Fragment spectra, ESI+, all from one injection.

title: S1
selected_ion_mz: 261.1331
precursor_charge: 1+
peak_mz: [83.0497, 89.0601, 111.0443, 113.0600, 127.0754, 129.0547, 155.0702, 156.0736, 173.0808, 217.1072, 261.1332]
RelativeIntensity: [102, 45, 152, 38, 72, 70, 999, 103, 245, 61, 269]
Likely magnesium adduct ion: MgC12H19N3O2+. RT 2.1 min.

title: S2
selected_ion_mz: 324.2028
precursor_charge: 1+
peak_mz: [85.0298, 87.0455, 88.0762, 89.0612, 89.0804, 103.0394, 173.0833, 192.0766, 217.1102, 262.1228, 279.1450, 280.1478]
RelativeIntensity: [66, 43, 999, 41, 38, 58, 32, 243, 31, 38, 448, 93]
assignment: [null, null, null, null, null, "C4H7O3+", null, null, null, null, "C12H23O7+ (loss of C2H7N)", null]
Best ion formula, uncertain: C14H30NO7+. A better scan would help confirm this. RT 2.0 min.

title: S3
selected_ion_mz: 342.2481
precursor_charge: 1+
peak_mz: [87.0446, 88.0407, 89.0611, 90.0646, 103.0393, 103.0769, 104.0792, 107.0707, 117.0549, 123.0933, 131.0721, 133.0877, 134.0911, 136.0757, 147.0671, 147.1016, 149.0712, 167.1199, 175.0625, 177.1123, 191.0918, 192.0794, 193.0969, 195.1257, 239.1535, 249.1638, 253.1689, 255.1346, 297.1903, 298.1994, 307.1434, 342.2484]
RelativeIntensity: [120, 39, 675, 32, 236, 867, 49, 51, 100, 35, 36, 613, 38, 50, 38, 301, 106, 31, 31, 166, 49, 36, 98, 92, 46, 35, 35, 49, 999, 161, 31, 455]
Best ion formula, uncertain: C15H36NO7+. A better scan would help confirm this. RT 2.1 min.

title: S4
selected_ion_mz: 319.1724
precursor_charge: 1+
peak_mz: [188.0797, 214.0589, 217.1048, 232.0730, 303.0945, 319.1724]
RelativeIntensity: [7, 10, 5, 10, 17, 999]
Best ion formula, uncertain: C13H28NaO7+. Another ion of the same compound would help confirm this. RT 2.1 min.

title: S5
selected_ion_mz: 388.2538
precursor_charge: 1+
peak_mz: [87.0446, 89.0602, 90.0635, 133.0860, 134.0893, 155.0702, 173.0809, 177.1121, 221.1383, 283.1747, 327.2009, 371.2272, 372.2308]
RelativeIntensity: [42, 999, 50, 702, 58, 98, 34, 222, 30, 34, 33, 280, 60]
assignment: ["C4H7O2+", "C4H9O2+ (*CCOCCO)", null, null, null, null, null, "C8H17O4+ (*CCOCCOCCOCCO)", null, null, null, "C16H35O9+ (loss of NH3)", null]
[M+NH4]+ of C16H34O9, probably Octaethylene glycol, OCCOCCOCCOCCOCCOCCOCCOCCO. Class: Organooxygen compounds. RT 2.1 min.
Chance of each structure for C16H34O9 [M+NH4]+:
- 0.90 Octaethylene glycol, OCCOCCOCCOCCOCCOCCOCCOCCO
- 0.10 other

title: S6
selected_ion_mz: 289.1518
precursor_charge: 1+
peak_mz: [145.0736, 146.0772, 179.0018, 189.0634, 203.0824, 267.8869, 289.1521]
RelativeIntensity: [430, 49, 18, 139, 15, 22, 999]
assignment: ["C7H10N2Na+", null, null, "C8H10N2NaO2+", null, null, "C14H22N2NaO3+ (precursor)"]
Best ion formula, uncertain: C14H22N2NaO3+. RT 2.1 min.

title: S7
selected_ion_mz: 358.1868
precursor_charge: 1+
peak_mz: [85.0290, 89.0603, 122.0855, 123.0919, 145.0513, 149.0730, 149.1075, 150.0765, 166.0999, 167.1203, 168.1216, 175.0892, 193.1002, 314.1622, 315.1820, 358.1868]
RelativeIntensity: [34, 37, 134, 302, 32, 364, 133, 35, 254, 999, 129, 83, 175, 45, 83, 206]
Small ions: 149.1075 C9H13N2+, 123.0919 C7H11N2+. No formula scored well. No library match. RT 2.1 min.

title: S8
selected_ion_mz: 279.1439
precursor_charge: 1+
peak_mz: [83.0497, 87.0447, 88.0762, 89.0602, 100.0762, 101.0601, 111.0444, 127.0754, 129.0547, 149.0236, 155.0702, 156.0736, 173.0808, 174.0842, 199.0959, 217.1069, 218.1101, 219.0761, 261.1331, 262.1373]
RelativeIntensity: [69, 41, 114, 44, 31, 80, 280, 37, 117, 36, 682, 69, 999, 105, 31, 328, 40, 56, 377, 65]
assignment: ["C5H7O+", "C4H7O2+", null, "C4H9O2+", null, "C5H9O2+", "C6H7O2+", null, "C6H9O3+", null, null, null, "C8H13O4+", null, null, "C10H17O5+ (loss of C2H6O2)", null, null, "C12H21O6+ (loss of H2O)", null]
[M+H]+ of C12H22O7; a weak lead is O=C(CCCCC(=O)OCCOCCO)OCCO or something close to it. RT 2.1 min.
Chance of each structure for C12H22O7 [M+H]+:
- 0.27 O=C(CCCCC(=O)OCCOCCO)OCCO
- 0.03 6-[2-[2-(2-hydroxyethoxy)ethoxy]ethoxy]-6-oxohexanoic acid, O=C(O)CCCCC(=O)OCCOCCOCCO
- 0.70 other

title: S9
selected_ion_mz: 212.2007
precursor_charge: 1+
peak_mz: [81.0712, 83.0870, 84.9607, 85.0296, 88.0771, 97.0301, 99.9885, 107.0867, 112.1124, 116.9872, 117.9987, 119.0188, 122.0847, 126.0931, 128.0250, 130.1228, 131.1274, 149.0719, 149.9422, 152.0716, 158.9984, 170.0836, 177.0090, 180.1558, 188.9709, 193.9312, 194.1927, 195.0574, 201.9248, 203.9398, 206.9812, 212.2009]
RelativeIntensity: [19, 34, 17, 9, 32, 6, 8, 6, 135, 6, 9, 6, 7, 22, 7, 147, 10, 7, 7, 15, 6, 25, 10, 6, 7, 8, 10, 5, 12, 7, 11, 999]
assignment: [null, null, null, null, null, null, null, "C8H11+", "C7H14N+", null, null, null, null, null, null, "C7H16NO+ (loss of C6H10)", null, null, null, null, null, null, null, null, null, null, null, null, null, null, null, "C13H26NO+ (precursor)"]
Best ion formula, uncertain: C13H26NO+. This spectrum alone may not be enough to confirm it. RT 2.0 min.

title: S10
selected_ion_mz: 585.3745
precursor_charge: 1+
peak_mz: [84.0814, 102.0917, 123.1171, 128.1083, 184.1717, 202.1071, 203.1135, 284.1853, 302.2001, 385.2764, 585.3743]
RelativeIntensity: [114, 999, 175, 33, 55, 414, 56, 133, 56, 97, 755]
assignment: ["C5H10N+", "C5H12NO+", "C9H15+", null, null, "C9H16NO4+", null, "C15H26NO4+", null, null, "C30H53N2O9+ (precursor)"]
Best ion formula, uncertain: C30H53N2O9+. RT 2.0 min.
Chance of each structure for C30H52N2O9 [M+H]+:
- 0.10 CC1(C)CC(OC(=O)CCC(=O)OC2CC(C)(C)N(CCOC(=O)CCC(=O)O)C(C)(C)C2)CC(C)(C)N1CCO (in silico)
- 0.90 other

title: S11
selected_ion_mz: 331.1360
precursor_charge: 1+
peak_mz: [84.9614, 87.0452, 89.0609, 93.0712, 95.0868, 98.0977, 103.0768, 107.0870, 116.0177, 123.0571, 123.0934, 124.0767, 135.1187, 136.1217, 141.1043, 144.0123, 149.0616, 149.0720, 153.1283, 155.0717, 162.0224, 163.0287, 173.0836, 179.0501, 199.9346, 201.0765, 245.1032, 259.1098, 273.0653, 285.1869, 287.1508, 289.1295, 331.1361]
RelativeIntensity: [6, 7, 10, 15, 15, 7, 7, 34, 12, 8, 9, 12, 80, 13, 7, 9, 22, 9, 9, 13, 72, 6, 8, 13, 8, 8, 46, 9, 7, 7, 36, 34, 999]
Best ion formula, uncertain: C13H24NaO8+. Another ion of the same compound would help confirm this. RT 2.0 min.

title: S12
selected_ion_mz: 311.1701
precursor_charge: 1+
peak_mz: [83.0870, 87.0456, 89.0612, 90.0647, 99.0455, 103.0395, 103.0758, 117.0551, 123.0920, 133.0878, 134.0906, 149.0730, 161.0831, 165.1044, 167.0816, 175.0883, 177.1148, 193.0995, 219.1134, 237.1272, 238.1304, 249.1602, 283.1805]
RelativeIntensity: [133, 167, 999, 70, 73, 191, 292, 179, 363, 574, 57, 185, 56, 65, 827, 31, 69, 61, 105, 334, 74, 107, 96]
Ion formula C13H27O8+; adduct and structure open. A better scan would help confirm this. Much of the strong signal is not assigned to this ion. RT 2.0 min.

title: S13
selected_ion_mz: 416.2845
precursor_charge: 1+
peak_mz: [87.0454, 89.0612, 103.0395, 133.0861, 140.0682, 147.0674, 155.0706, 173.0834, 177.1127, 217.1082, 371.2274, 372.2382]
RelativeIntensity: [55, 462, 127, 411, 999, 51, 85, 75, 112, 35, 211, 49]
Best ion formula, uncertain: C18H42NO9+. A better scan would help confirm this. RT 2.1 min.

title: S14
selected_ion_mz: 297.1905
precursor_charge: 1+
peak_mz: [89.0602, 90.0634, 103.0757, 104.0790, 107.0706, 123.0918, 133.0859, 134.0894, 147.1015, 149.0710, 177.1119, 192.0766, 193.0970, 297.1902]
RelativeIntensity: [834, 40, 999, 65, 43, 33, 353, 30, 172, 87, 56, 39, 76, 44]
assignment: ["C4H9O2+", null, "C5H11O2+", null, "C4H11O3+", null, null, null, "C7H15O3+", null, "C8H17O4+", null, null, "C13H29O7+ (precursor)"]
[M+H]+ of C13H28O7; a weak lead is hexaethylene glycol monomethyl ether, COCCOCCOCCOCCOCCOCCO or something close to it. RT 2.0 min.
Chance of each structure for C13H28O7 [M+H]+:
- 0.45 hexaethylene glycol monomethyl ether, COCCOCCOCCOCCOCCOCCO
- 0.55 other

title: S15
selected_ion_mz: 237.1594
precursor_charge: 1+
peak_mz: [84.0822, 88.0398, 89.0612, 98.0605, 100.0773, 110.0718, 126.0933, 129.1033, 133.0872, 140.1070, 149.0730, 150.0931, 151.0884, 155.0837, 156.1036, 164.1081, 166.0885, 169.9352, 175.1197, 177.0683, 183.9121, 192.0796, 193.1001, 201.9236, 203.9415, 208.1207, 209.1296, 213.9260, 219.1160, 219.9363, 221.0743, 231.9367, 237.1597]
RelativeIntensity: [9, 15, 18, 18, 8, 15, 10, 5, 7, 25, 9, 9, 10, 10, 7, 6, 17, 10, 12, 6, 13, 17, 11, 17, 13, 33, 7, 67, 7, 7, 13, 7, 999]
Best ion formula, uncertain: C13H21N2O2+. A better scan would help confirm this. RT 2.0 min.

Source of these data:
Organism or sample type: Homo sapiens
Instrument: Q Exactive
Preparation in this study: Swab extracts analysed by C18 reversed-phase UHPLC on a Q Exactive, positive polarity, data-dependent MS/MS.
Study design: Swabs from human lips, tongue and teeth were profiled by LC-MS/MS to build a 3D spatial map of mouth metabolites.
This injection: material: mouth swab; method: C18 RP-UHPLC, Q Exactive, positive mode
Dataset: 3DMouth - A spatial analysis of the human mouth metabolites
Keywords: Human, Swab, Mouth, Teeth
MassIVE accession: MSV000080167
